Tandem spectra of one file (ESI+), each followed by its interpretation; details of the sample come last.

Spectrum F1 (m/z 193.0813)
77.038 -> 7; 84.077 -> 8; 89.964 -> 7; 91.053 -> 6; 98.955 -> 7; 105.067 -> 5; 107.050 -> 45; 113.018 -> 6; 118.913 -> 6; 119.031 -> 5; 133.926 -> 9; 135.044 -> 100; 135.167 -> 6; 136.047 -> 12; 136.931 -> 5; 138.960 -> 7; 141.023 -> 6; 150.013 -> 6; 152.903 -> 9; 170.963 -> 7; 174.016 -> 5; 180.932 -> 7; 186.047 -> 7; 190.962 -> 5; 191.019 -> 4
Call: No confident match or formula. tR 147 s.

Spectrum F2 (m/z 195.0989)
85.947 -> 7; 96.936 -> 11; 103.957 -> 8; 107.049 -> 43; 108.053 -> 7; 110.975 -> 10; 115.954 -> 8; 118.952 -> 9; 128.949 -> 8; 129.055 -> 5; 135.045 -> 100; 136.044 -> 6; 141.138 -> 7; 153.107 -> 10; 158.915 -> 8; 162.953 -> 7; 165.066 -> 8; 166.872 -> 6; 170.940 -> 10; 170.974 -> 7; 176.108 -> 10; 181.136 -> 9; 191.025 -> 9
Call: Fragments with one fitting formula: 129.055 C6H9O3+. tR 148 s.

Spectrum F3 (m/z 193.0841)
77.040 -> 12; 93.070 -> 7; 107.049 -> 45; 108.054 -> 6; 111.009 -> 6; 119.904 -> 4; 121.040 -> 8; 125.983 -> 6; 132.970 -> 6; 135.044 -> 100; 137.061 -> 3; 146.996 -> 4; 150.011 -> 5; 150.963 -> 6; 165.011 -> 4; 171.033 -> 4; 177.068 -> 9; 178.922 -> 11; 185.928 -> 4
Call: Ion formula probably C9H14NaO3+. This scan alone may not settle the call. tR 151 s.

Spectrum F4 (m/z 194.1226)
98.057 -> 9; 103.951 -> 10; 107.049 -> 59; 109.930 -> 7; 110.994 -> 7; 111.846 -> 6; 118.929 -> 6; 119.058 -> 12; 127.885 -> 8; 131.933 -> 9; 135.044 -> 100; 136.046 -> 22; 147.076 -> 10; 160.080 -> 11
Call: Fragments with one fitting formula: 147.076 C5H11N2O3+. tR 165 s.

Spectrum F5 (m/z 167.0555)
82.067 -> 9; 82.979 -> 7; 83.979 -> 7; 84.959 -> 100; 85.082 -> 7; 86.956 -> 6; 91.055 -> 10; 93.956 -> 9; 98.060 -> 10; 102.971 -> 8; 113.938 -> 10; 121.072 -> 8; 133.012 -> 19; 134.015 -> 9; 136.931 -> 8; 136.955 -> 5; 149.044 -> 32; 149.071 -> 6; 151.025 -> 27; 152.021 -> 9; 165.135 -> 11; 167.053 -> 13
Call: Ion formula probably C5H11O6+. This scan alone may not settle the call. Some main peaks are unassigned, so the spectrum may be mixed. tR 175 s.

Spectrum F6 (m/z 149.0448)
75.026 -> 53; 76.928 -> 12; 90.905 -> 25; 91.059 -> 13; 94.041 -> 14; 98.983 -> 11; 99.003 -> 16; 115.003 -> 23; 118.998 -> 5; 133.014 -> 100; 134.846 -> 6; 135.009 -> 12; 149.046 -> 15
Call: Ion formula probably C5H9O5+. This scan alone may not settle the call. Some main peaks are unassigned, so the spectrum may be mixed. tR 175 s.

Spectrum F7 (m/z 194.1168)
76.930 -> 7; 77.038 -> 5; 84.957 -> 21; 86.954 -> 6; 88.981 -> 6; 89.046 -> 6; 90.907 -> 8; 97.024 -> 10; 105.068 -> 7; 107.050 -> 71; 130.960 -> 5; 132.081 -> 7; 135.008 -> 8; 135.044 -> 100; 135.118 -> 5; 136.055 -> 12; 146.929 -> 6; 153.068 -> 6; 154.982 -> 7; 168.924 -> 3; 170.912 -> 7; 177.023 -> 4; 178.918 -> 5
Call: Ion formula C11H16NO2+; adduct and structure open. This scan alone may not settle the call. tR 182 s.

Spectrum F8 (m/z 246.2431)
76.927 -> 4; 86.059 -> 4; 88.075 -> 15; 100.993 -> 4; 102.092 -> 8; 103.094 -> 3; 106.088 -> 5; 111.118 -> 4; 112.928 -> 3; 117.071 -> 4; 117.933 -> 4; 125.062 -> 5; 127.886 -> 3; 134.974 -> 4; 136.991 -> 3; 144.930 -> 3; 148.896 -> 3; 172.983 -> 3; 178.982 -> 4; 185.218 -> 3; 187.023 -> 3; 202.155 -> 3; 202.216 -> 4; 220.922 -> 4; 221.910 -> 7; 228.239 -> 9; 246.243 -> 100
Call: Ion formula C14H32NO2+; adduct and structure open. tR 218 s.

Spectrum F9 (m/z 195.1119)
77.040 -> 4; 84.042 -> 3; 97.966 -> 4; 105.043 -> 4; 107.049 -> 69 "C7H7O+ (C3H8N2O lost)"; 108.057 -> 5; 113.961 -> 3; 115.095 -> 5; 121.991 -> 5; 124.092 -> 5; 126.971 -> 5; 133.968 -> 5; 134.066 -> 5; 135.044 -> 100 "C8H7O2+ (C2H8N2 lost)"; 136.045 -> 9; 137.036 -> 4; 141.958 -> 4; 151.052 -> 6; 152.932 -> 5; 154.073 -> 6; 166.082 -> 6; 179.079 -> 6; 181.104 -> 3; 188.924 -> 3; 192.108 -> 5
Call: Ion formula C10H15N2O2+; adduct and structure open. This scan alone may not settle the call. tR 221 s.
Ranked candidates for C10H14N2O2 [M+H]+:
- 4-[(2-aminoethylamino)methyl]benzoic acid, NCCNCc1ccc(C(=O)O)cc1 9%
- 2-aminoethyl 4-(aminomethyl)benzoate, NCCOC(=O)c1ccc(CN)cc1 4%
- other 87%

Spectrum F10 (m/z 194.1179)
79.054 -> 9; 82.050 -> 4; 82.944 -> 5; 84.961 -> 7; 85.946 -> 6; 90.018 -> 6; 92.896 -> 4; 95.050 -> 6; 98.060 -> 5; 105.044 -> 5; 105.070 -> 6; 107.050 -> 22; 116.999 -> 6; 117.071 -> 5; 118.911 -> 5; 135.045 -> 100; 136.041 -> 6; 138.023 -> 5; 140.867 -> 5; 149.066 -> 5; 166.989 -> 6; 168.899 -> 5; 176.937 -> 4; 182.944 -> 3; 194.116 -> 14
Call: Ion formula C11H16NO2+; adduct and structure open. tR 239 s.

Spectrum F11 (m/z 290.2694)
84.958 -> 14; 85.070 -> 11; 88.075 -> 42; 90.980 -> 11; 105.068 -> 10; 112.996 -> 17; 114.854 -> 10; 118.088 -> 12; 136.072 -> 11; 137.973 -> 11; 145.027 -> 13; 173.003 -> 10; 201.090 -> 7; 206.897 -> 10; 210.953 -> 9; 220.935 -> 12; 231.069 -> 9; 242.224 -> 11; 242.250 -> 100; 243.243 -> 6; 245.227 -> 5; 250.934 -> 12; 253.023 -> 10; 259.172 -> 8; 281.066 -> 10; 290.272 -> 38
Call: Ion formula C16H36NO3+; adduct and structure open. This scan alone may not settle the call. tR 268 s.

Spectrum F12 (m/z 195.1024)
79.054 -> 18 "C6H7+"; 95.048 -> 6 "C6H7O+"; 107.049 -> 68 "C7H7O+ (C4H8O2 lost)"; 108.051 -> 8; 108.972 -> 5; 114.054 -> 8; 135.045 -> 100 "C8H7O2+ (C3H8O lost)"; 136.048 -> 14; 171.956 -> 7; 177.027 -> 7; 183.906 -> 5; 186.098 -> 7
Call: Ion C11H15O3+, likely [M+H]+ of C11H14O3; structure open. This scan alone may not settle the call. tR 270 s.

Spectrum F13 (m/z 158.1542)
78.922 -> 5; 86.097 -> 8 "C5H12N+ (C4H8O lost)"; 96.936 -> 6; 102.091 -> 100 "C5H12NO+ (C4H8 lost)"; 114.087 -> 7; 115.958 -> 10; 116.104 -> 7; 131.976 -> 7; 133.036 -> 4; 158.154 -> 61 "C9H20NO+ precursor"
Call: Ion C9H20NO+, likely [M+H]+ of C9H19NO; structure open. This scan alone may not settle the call. tR 270 s.

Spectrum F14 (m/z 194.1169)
76.926 -> 4; 77.038 -> 5 "C6H5+"; 84.959 -> 5; 90.904 -> 6; 103.054 -> 5 "C8H7+ (C3H9NO2 lost)"; 105.067 -> 4; 107.049 -> 64 "C7H7O+ (C4H9NO lost)"; 114.920 -> 7; 135.044 -> 100 "C8H7O2+ (C3H9N lost)"; 136.048 -> 14; 148.072 -> 6; 149.910 -> 3; 150.124 -> 5; 151.017 -> 5; 180.911 -> 5; 194.116 -> 7 "C11H16NO2+ precursor"
Call: Ion formula C11H16NO2+; adduct and structure open. This scan alone may not settle the call. tR 277 s.
Ranked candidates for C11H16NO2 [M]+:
- (4-carboxyphenyl)methyl-trimethylazanium, C[N+](C)(C)Cc1ccc(C(=O)O)cc1 24%
- other 76%

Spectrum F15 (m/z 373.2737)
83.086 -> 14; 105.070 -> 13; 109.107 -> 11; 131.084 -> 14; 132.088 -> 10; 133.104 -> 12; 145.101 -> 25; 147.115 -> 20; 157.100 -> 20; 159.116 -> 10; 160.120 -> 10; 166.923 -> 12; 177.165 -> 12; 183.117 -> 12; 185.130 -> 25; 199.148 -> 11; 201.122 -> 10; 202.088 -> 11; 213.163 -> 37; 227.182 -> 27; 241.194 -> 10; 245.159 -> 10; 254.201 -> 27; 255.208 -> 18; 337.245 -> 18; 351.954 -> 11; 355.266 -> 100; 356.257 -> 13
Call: Ion formula C24H37O3+; adduct and structure open. tR 293 s.

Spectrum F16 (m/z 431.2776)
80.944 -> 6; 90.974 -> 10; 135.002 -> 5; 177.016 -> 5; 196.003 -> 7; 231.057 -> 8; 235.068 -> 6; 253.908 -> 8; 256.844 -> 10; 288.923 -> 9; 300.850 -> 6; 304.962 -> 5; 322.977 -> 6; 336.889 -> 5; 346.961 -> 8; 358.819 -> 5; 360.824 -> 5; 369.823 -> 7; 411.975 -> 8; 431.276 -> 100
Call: Ion formula C24H40NaO5+; adduct and structure open. This scan alone may not settle the call. tR 293 s.

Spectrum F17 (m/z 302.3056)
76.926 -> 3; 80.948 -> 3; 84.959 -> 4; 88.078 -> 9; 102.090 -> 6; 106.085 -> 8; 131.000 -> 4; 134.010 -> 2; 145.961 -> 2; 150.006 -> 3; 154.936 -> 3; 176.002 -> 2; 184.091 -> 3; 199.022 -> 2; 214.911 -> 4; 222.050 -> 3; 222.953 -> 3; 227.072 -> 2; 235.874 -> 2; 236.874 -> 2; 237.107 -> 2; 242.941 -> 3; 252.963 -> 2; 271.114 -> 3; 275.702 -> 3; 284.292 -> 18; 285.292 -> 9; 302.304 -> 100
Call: Ion formula probably C18H40NO2+. tR 305 s.

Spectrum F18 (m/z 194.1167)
81.959 -> 7; 100.077 -> 8 "C5H10NO+ (C6H6O lost)"; 105.044 -> 8; 107.051 -> 42; 108.048 -> 6; 108.095 -> 8; 110.010 -> 6; 117.932 -> 4; 118.038 -> 6; 121.000 -> 9; 129.069 -> 5 "C10H9+ (CH7NO2 lost)"; 133.020 -> 5; 135.044 -> 100 "C8H7O2+ (C3H9N lost)"; 136.047 -> 12; 149.107 -> 8; 152.084 -> 5; 168.921 -> 5; 178.935 -> 5
Call: Ion formula C11H16NO2+; adduct and structure open. This scan alone may not settle the call. tR 309 s.
Ranked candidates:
- (4-carboxyphenyl)methyl-trimethylazanium, C[N+](C)(C)Cc1ccc(C(=O)O)cc1 as [M]+ 13%
- 2-phenyl-2-(trimethylazaniumyl)acetate, C[N+](C)(C)C(C(=O)[O-])c1ccccc1 as [M+H]+ 3%
- C[N+](C)(C)CC(=O)c1ccc(O)cc1 as [M]+ (in silico) 3%
- other 81%

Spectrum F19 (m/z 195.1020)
77.036 -> 17; 79.054 -> 8 "C6H7+"; 80.946 -> 5; 86.059 -> 5; 88.993 -> 6; 91.059 -> 7; 95.049 -> 100 "C6H7O+"; 96.055 -> 8; 100.934 -> 6; 101.937 -> 4; 105.047 -> 23; 107.050 -> 36 "C7H7O+ (C4H8O2 lost)"; 108.055 -> 5; 110.104 -> 4; 121.028 -> 84 "C7H5O2+ (C4H10O lost)"; 122.032 -> 7; 122.076 -> 6; 123.086 -> 5; 125.098 -> 5; 126.971 -> 5; 135.044 -> 75 "C8H7O2+ (C3H8O lost)"; 149.056 -> 22; 150.067 -> 6; 152.890 -> 4; 164.022 -> 5; 167.069 -> 9; 189.023 -> 7; 191.022 -> 8
Call: Ion C11H15O3+, likely [M+H]+ of C11H14O3; structure open. This scan alone may not settle the call. tR 331 s.
Ranked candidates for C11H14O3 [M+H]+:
- Butyl paraben, CCCCOC(=O)c1ccc(O)cc1 15%
- Isobutyl 4-hydroxybenzoate, CC(C)COC(=O)c1ccc(O)cc1 5%
- other 80%

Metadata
MS platform: maXis
Method: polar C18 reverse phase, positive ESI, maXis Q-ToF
Run type: blank
Project: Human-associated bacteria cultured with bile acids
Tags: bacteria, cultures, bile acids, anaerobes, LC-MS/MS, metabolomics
